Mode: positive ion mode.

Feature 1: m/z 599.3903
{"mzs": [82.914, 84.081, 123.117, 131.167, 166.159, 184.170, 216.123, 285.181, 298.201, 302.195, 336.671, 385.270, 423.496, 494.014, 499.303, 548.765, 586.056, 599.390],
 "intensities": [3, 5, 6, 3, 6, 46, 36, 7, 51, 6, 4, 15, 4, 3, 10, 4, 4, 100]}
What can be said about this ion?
Small ions: 166.159 C11H20N+, 123.117 C9H15+, 84.081 C5H10N+. Ranked ion formulas (unconfirmed): C31H55N2O9+ (75% of fragment height). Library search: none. It comes off at 225 s.

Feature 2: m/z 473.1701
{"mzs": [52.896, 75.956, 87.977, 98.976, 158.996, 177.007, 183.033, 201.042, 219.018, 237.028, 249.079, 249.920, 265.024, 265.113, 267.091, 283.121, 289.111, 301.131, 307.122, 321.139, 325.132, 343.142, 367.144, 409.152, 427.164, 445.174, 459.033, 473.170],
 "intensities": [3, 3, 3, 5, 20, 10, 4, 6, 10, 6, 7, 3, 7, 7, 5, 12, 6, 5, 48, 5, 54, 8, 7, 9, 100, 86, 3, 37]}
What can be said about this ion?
Likely metal adduct ion. It comes off at 231 s.

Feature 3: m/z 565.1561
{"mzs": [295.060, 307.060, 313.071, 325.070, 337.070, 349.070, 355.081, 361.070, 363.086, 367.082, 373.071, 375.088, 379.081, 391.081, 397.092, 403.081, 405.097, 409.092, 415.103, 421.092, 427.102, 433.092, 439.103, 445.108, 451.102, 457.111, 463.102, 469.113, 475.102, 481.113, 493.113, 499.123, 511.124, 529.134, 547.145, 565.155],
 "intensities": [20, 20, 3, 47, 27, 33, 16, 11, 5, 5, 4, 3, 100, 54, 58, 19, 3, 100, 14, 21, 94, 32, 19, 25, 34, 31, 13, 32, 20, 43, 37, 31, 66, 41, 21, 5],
 "ann": ["C17H11O5+", "C18H11O5+", "", "C18H13O6+", "C19H13O6+", "", "C19H15O7+", "", "", "C20H15O7+", "", "", "", "", "C21H17O8+", "C23H15O7+", "", "", "C21H19O9+", "C23H17O8+", "C22H19O9+", "C24H17O8+", "C23H19O9+", "", "C24H19O9+", "C23H21O10+", "C25H19O9+", "C24H21O10+ (C2H8O4 lost)", "C26H19O9+ (H10O5 lost)", "C25H21O10+ (CH8O4 lost)", "C26H21O10+ (H8O4 lost)", "C25H23O11+ (CH6O3 lost)", "C26H23O11+ (3 H2O lost)", "C26H25O12+ (2 H2O lost)", "C26H27O13+ (H2O lost)", "C26H29O14+ (precursor)"]}
What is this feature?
Composition C26H29O14+; not identified further. Class: Flavonoids. It comes off at 242 s.

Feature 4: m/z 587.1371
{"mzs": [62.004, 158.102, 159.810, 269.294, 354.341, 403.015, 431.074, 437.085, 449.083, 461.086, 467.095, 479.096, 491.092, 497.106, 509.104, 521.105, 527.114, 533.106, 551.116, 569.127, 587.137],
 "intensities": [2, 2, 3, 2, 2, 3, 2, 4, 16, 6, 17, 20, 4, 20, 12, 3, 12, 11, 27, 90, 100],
 "ann": ["", "", "", "", "", "", "", "C21H18NaO9+", "C22H18NaO9+", "", "C22H20NaO10+", "", "", "C23H22NaO11+ (C3H6O3 lost)", "C24H22NaO11+ (C2H6O3 lost)", "", "C24H24NaO12+ (C2H4O2 lost)", "", "", "C26H26NaO13+ (H2O lost)", "C26H28NaO14+ (precursor)"]}
Identity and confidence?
Tentatively Schaftoside, O=c1cc(-c2ccc(O)cc2)oc2c(C3OCC(O)C(O)C3O)c(O)c(C3OC(CO)C(O)C(O)C3O)c(O)c12 (C26H28O14, [M+Na]+). Class: Flavonoids. It comes off at 243 s.
Candidates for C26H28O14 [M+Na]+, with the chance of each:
  Schaftoside, O=c1cc(-c2ccc(O)cc2)oc2c(C3OCC(O)C(O)C3O)c(O)c(C3OC(CO)C(O)C(O)C3O)c(O)c12, p=0.62
  Isoschaftoside, O=c1cc(-c2ccc(O)cc2)oc2c(C3OC(CO)C(O)C(O)C3O)c(O)c(C3OCC(O)C(O)C3O)c(O)c12, p=0.11
  COc1ccc(-c2cc(=O)c3c(O)c(C4OCC(O)C(O)C4O)c(O)c(C4OCC(O)C(O)C4O)c3o2)cc1O, p=0.03
  something else, p=0.24

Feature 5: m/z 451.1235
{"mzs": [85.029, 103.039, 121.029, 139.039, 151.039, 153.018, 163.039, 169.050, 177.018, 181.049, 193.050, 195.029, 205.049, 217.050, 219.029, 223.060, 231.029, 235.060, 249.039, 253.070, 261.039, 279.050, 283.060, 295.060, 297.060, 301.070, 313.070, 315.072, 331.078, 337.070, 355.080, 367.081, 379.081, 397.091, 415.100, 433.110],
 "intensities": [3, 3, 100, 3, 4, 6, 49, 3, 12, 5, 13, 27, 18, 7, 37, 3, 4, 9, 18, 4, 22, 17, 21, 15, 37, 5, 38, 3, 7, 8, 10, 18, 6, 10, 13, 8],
 "ann": ["", "", "C7H5O2+", "", "C8H7O3+", "C7H5O4+", "C9H7O3+", "", "C9H5O4+", "C9H9O4+", "C10H9O4+", "C9H7O5+", "C11H9O4+", "C12H9O4+", "C11H7O5+", "", "", "C12H11O5+", "C12H9O6+", "C12H13O6+", "C13H9O6+", "C13H11O7+", "C16H11O5+", "", "C13H13O8+", "C16H13O6+", "C17H13O6+", "", "", "C19H13O6+", "C19H15O7+ (C2H8O4 lost)", "C20H15O7+ (CH8O4 lost)", "C21H15O7+ (H8O4 lost)", "C21H17O8+ (3 H2O lost)", "", ""]}
Best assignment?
Tentatively 6C-glucosyl-2-hydroxynaringenin, O=C(CC(=O)c1c(O)cc(O)c(C2OC(CO)C(O)C(O)C2O)c1O)c1ccc(O)cc1 (C21H22O11, [M+H]+). It comes off at 243 s.
Candidates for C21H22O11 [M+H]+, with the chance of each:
  6C-glucosyl-2-hydroxynaringenin, O=C(CC(=O)c1c(O)cc(O)c(C2OC(CO)C(O)C(O)C2O)c1O)c1ccc(O)cc1, p=0.56
  O=C1CC(O)(c2ccc(O)cc2)Oc2c1c(O)cc(O)c2C1OC(CO)C(O)C(O)C1O, p=0.05
  something else, p=0.39

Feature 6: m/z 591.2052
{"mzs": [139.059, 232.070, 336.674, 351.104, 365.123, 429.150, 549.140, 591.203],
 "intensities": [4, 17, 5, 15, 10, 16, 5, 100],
 "ann": ["", "C11H13NaO4+•", "", "C15H20NaO8+", "", "", "", "C27H36NaO13+ (precursor)"]}
Identity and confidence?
Tentatively Citrusin B, COc1cc(C(O)C(CO)Oc2c(OC)cc(C=CCO)cc2OC)ccc1OC1OC(CO)C(O)C(O)C1O or a related isomer (C27H36O13, [M+Na]+). Class: Lignan glycosides. It comes off at 250 s.
Candidates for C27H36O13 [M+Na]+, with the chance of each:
  Citrusin B, COc1cc(C(O)C(CO)Oc2c(OC)cc(C=CCO)cc2OC)ccc1OC1OC(CO)C(O)C(O)C1O, p=0.57
  something else, p=0.43

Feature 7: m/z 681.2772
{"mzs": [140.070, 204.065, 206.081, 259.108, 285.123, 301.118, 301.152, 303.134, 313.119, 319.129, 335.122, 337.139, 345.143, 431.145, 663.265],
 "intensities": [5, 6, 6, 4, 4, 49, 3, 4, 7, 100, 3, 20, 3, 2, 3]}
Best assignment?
Ranked ion formulas (unconfirmed): C34H41N4O11+ (93% of fragment height). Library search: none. It comes off at 251 s.

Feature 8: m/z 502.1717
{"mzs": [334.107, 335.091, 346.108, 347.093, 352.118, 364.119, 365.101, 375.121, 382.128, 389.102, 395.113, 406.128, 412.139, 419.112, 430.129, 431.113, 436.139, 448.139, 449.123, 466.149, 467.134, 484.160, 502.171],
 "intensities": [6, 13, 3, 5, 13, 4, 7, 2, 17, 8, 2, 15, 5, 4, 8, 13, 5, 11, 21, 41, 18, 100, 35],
 "ann": ["C20H16NO4+", "C20H15O5+", "", "", "C20H18NO5+", "", "C21H17O6+", "", "C21H20NO6+", "C23H17O6+", "", "C23H20NO6+ (C2H8O4 lost)", "C22H22NO7+ (C3H6O3 lost)", "", "C25H20NO6+ (H8O4 lost)", "C25H19O7+ (H9NO3 lost)", "C24H22NO7+ (CH6O3 lost)", "C25H22NO7+ (3 H2O lost)", "C25H21O8+ (2 H2O + NH3 lost)", "C25H24NO8+ (2 H2O lost)", "C25H23O9+ (H2O + NH3 lost)", "C25H26NO9+ (H2O lost)", "C25H28NO10+ (precursor)"]}
What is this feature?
Likely formula C25H27NO10 ([M+H]+, ion C25H28NO10+). It comes off at 260 s.

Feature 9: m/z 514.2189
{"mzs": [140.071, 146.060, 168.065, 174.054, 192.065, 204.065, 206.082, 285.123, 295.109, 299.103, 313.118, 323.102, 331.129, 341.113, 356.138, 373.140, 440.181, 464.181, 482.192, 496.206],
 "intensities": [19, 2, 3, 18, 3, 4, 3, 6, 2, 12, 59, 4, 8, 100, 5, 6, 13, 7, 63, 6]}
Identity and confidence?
Mass differences fit CH4O to 482.192. Ranked ion formulas (unconfirmed): C26H32N3O8+ (97% of fragment height). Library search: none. It comes off at 260 s.

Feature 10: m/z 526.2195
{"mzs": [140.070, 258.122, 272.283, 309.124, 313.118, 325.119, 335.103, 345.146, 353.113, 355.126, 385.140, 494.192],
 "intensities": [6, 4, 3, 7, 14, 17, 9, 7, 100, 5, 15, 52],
 "ann": ["C7H10NO2+", "", "", "C18H17N2O3+", "C17H17N2O4+", "C18H17N2O4+", "C19H15N2O4+", "C18H21N2O5+", "C19H17N2O5+", "", "C20H21N2O6+", "C26H28N3O7+ (CH4O lost)"]}
Identity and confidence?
Best ion formula, uncertain: C27H32N3O8+. It comes off at 263 s.

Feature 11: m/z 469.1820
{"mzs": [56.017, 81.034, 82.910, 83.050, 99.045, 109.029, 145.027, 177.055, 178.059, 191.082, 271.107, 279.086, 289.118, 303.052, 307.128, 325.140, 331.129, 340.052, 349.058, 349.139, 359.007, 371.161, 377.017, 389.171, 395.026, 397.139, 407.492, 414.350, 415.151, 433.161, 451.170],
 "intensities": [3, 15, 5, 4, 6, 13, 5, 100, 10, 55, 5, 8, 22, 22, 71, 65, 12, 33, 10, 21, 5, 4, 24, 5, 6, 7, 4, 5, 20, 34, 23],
 "ann": ["", "C5H5O+", "", "C5H7O+", "C5H7O2+", "C6H5O2+", "", "C10H9O3+", "", "C10H11N2O2+", "C15H15N2O3+", "C14H15O6+", "C15H17N2O4+", "", "C15H19N2O5+", "C15H21N2O6+", "C17H19N2O5+", "", "", "C17H21N2O6+", "", "C20H23N2O5+ (CH6O5 lost)", "", "C20H25N2O6+ (CH4O4 lost)", "", "C21H21N2O6+ (H8O4 lost)", "", "", "C21H23N2O7+ (3 H2O lost)", "C21H25N2O8+ (2 H2O lost)", "C21H27N2O9+ (H2O lost)"]}
Which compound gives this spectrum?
Best ion formula, uncertain: C21H29N2O10+. This scan alone may not settle the call. It comes off at 265 s.

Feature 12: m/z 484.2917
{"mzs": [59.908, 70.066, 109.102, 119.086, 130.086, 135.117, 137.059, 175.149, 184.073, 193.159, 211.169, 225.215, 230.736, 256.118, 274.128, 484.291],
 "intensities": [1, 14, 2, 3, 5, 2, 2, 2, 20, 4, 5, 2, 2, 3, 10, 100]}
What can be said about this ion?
Small ions: 135.117 C10H15+, 119.086 C9H11+, 109.102 C8H13+, 70.066 C4H8N+. Often a marker: 70.066 (proline immonium); isomers are possible. Ranked ion formulas (unconfirmed): C25H42NO8+ (88% of fragment height). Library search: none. It comes off at 272 s.

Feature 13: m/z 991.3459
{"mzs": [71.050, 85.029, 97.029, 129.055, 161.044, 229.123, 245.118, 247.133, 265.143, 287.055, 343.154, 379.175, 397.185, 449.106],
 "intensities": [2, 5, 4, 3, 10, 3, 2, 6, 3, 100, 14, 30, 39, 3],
 "ann": ["", "C4H5O2+", "", "", "C6H9O5+", "", "", "C15H19O3+", "", "C15H11O6+", "", "", "", ""]}
Best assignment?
Best ion formula, uncertain: C45H60NaO23+. Another ion of the same compound would help confirm this. It comes off at 274 s.

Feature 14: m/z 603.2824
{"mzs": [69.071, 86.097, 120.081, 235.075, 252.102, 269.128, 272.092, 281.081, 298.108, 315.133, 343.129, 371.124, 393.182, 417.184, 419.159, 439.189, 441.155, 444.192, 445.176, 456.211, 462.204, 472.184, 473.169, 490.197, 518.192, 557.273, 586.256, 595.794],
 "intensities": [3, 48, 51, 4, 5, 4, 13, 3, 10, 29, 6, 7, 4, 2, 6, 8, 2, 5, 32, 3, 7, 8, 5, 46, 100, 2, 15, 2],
 "ann": ["", "C5H12N+", "C8H10N+", "", "C16H14NO2+", "", "C15H14NO4+", "", "C17H16NO4+", "C17H19N2O4+", "C18H19N2O5+", "C19H19N2O6+", "", "", "C19H23N4O7+", "C24H27N2O6+", "", "C26H26N3O4+", "C26H25N2O5+", "", "C26H28N3O5+", "", "", "C27H28N3O6+", "C28H28N3O7+ (C5H11N lost)", "", "C33H36N3O7+ (NH3 lost)", ""]}
Best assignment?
Likely formula C33H38N4O7 ([M+H]+, ion C33H39N4O7+). Class: Carboxylic acids and derivatives. It comes off at 280 s.

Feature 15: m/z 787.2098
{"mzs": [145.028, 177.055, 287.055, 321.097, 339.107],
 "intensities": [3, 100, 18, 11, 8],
 "ann": ["", "C10H9O3+", "C15H11O6+", "C16H17O7+", "C16H19O8+"]}
Best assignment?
Tentatively COc1cc(C=CC(=O)OCC2OC(Oc3c(-c4ccc(O)cc4)oc4cc(OC5OC(CO)C(O)C(O)C5O)cc(O)c4c3=O)C(O)C(O)C2O)ccc1O or a related isomer (C37H38O19, [M+H]+). Class: Flavonoids. It comes off at 281 s.
Candidates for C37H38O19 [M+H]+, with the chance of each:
  COc1cc(C=CC(=O)OCC2OC(OC3C(Oc4c(-c5ccc(O)cc5)oc5cc(O)cc(O)c5c4=O)OC(CO)C(O)C3O)C(O)C(O)C2O)ccc1O, p=0.09
  COc1cc(C=CC(=O)OCC2OC(Oc3c(-c4ccc(O)cc4)oc4cc(OC5OC(CO)C(O)C(O)C5O)cc(O)c4c3=O)C(O)C(O)C2O)ccc1O, p=0.05
  COc1cc(C=CC(=O)OC2C(Oc3cc(O)c4c(=O)c(OC5OC(CO)C(O)C(O)C5O)c(-c5ccc(O)cc5)oc4c3)OC(CO)C(O)C2O)ccc1O, p=0.05
  Allivictoside F, COc1cc(C=CC(=O)OC2C(Oc3c(-c4ccc(O)cc4)oc4cc(OC5OC(CO)C(O)C(O)C5O)cc(O)c4c3=O)OC(CO)C(O)C2O)ccc1O, p=0.04
  something else, p=0.77

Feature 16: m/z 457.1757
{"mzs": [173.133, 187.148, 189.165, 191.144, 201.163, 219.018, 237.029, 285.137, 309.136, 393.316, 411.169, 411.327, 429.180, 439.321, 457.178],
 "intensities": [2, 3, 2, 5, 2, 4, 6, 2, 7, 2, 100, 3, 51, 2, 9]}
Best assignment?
Ranked ion formulas (unconfirmed): C27H25N2O5+ (74% of fragment height); C19H29N4O7S+ (81% of fragment height). The first would be C27H24N2O5 as [M+H]+. If C27H25N2O5+: fragments: 429.180 C26H25N2O4+, 411.169 C26H23N2O3+. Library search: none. It comes off at 289 s.

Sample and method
Organism or sample type: Medicago lupulina
Acquired on: Orbitrap Fusion
Sample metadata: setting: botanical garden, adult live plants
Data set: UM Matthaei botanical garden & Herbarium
Tags: Plant peptides
